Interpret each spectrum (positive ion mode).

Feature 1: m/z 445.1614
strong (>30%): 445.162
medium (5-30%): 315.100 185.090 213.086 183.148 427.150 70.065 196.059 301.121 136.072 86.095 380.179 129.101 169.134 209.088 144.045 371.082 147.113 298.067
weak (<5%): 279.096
Neutral losses: H2O to 427.150. Low-mass fragments fit 169.134 C9H17N2O+, 86.095 C5H12N+, 70.065 C4H8N+. Tentative formulas, best first: C22H25N2O8+, score 0.11. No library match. Eluted at 167 s.

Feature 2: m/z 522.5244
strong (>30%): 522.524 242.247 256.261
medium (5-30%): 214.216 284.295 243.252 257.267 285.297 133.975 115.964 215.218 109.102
Tentative formulas, best first: C34H68NO2+, score 0.53. If C34H68NO2+: fragment formulas: 284.295 C18H38NO+, 256.261 C16H34NO+, 242.247 C15H32NO+, 214.216 C13H28NO+, 109.102 C8H13+. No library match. Eluted at 665 s.

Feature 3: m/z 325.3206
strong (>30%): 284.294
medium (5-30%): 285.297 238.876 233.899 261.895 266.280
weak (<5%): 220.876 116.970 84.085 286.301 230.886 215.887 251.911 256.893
Tentative formulas, best first: C20H41N2O+, score 0.17. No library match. Eluted at 563 s.

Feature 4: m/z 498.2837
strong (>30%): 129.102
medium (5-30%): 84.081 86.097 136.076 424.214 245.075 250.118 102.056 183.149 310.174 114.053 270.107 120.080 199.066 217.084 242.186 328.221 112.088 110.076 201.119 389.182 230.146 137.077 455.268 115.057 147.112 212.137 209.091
Low-mass fragments fit 120.080 C8H10N+, 102.056 C4H8NO2+, 86.097 C5H12N+, 84.081 C5H10N+. No formula scored well. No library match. Eluted at 170 s.

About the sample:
Species: Mus musculus
Instrument: impact
Preparation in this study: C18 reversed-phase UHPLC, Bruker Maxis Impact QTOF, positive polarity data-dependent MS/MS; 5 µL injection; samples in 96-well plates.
Method: C18 RP-UHPLC, Bruker Maxis Impact, positive mode LC-MS/MS
Repository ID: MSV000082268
